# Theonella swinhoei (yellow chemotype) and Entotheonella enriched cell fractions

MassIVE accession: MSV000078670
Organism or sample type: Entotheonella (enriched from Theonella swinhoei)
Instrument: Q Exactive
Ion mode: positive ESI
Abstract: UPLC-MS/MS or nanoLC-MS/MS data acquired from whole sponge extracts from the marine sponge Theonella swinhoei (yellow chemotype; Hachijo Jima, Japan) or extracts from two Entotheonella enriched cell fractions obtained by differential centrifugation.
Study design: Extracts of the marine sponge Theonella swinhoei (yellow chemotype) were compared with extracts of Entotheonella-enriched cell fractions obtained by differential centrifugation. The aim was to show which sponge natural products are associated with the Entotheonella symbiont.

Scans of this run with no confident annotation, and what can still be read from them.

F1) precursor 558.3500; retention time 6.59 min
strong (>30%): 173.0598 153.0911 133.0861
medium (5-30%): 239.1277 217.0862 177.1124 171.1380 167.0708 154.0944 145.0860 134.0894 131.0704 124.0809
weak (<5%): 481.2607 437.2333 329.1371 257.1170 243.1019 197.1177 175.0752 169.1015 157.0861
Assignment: Small ions: 131.0704 C6H11O3+.

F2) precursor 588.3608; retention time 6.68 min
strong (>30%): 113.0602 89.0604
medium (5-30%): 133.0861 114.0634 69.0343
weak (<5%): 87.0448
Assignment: Small ions: 113.0602 C6H9O2+, 89.0604 C4H9O2+, 69.0343 C4H5O+. Possible markers: 89.0604 (polyethylene glycol unit).

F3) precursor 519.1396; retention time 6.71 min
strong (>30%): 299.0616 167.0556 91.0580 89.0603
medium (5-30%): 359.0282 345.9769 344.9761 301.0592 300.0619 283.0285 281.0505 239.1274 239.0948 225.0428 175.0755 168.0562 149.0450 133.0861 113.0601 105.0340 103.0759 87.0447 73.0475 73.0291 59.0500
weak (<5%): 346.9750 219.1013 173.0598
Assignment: Reads as metal adduct ion. Estimated probability 0.79.

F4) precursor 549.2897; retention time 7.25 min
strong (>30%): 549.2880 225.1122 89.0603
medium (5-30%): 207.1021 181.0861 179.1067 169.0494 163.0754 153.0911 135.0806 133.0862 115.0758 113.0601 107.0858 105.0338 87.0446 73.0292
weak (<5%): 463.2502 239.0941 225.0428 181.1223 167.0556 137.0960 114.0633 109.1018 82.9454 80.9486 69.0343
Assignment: Small ions: 115.0758 C6H11O2+, 113.0601 C6H9O2+, 109.1018 C8H13+, 107.0858 C8H11+, 89.0603 C4H9O2+, 87.0446 C4H7O2+, 73.0292 C3H5O2+. Possible markers: 89.0603 (polyethylene glycol unit).

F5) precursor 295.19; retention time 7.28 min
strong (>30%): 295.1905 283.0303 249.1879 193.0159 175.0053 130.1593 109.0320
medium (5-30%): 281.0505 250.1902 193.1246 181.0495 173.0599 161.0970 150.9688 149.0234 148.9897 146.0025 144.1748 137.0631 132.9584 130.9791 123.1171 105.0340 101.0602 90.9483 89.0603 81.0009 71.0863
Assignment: Small ions: 144.1748 C9H22N+, 130.1593 C8H20N+, 123.1171 C9H15+, 101.0602 C5H9O2+, 89.0603 C4H9O2+, 71.0863 C5H11+.

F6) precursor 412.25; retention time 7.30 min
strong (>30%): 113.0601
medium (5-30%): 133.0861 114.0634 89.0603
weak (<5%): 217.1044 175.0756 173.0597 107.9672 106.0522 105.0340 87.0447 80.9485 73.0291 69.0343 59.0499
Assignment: Small ions: 113.0601 C6H9O2+, 89.0603 C4H9O2+. Possible markers: 89.0603 (polyethylene glycol unit).

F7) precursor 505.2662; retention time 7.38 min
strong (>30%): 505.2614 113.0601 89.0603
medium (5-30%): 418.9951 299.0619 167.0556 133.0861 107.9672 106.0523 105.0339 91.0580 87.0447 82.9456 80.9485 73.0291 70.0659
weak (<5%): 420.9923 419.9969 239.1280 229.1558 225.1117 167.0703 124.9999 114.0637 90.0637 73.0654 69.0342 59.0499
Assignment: Small ions: 113.0601 C6H9O2+, 89.0603 C4H9O2+, 87.0447 C4H7O2+, 73.0291 C3H5O2+, 70.0659 C4H8N+. Possible markers: 89.0603 (polyethylene glycol unit).

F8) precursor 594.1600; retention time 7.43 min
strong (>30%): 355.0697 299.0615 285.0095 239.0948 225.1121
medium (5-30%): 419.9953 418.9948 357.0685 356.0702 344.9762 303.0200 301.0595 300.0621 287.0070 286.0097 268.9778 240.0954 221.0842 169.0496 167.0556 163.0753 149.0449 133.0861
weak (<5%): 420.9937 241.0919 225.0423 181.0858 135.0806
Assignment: Reads as siloxane background ion. Estimated probability 0.95.

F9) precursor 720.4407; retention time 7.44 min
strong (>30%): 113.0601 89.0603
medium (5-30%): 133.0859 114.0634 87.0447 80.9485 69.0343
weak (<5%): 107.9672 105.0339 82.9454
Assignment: Small ions: 113.0601 C6H9O2+, 89.0603 C4H9O2+, 87.0447 C4H7O2+, 69.0343 C4H5O+. Possible markers: 89.0603 (polyethylene glycol unit).

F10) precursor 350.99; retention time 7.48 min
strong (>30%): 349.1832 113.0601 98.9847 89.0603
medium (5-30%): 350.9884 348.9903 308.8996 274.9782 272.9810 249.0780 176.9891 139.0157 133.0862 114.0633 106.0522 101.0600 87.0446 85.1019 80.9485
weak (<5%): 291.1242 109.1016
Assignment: Small ions: 113.0601 C6H9O2+, 101.0600 C5H9O2+, 89.0603 C4H9O2+, 87.0446 C4H7O2+, 85.1019 C6H13+. Possible markers: 89.0603 (polyethylene glycol unit).

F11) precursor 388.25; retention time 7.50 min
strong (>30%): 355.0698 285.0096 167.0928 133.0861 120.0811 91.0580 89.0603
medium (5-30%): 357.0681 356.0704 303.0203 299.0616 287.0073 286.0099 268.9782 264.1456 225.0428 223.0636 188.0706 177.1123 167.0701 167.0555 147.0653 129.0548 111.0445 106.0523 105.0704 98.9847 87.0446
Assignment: Reads as magnesium adduct ion (MgC14H37N4O5Na+). Estimated probability 0.85.

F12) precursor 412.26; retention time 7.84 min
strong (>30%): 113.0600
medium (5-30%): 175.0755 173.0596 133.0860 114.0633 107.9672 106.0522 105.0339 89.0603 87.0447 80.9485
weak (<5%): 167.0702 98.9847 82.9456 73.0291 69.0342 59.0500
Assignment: Small ions: 113.0600 C6H9O2+, 89.0603 C4H9O2+, 87.0447 C4H7O2+. Possible markers: 89.0603 (polyethylene glycol unit).

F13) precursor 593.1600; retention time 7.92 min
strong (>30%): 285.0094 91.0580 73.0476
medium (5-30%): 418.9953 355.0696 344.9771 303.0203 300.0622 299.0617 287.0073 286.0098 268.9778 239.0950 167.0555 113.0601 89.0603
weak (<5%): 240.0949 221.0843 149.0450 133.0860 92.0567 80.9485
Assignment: Small ions: 113.0601 C6H9O2+, 89.0603 C4H9O2+. Possible markers: 89.0603 (polyethylene glycol unit).

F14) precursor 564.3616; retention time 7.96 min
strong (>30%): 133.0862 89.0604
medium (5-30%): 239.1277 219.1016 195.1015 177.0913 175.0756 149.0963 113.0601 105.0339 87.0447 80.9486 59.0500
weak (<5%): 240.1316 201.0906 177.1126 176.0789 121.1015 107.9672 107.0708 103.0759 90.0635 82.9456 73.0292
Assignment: Small ions: 113.0601 C6H9O2+, 89.0604 C4H9O2+, 87.0447 C4H7O2+, 59.0500 C3H7O+. Possible markers: 89.0604 (polyethylene glycol unit). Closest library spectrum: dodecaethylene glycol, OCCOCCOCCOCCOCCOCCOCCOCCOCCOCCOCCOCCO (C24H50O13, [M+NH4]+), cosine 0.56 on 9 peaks; too weak to name it.

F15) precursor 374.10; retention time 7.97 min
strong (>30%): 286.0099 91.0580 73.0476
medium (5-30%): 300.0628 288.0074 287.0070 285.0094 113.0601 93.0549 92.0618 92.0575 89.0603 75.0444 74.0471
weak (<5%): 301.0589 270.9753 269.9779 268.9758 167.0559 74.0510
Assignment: Small ions: 113.0601 C6H9O2+, 93.0549 C3H9O3+, 89.0603 C4H9O2+, 75.0444 C3H7O2+.

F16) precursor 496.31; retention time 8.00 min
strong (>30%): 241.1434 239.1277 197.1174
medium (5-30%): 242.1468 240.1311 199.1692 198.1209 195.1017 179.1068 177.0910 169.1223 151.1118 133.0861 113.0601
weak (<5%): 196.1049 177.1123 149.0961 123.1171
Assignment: Small ions: 113.0601 C6H9O2+.

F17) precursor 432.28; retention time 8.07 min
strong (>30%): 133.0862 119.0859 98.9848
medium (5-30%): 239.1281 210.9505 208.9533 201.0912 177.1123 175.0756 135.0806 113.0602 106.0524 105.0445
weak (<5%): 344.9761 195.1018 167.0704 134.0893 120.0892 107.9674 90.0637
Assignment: Small ions: 135.0806 C9H11O+, 119.0859 C9H11+, 113.0602 C6H9O2+.

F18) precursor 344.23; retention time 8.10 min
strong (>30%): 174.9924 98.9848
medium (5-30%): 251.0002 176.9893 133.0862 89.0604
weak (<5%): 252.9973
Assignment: Small ions: 89.0604 C4H9O2+.

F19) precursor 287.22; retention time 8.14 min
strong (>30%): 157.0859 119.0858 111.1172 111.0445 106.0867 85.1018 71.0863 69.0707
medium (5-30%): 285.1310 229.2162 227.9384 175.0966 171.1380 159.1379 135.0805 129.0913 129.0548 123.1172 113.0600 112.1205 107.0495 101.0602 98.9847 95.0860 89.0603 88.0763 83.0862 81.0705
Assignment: Small ions: 129.0913 C7H13O2+, 129.0548 C6H9O3+, 85.1018 C6H13+, 83.0862 C6H11+, 81.0705 C6H9+, 71.0863 C5H11+, 69.0707 C5H9+.
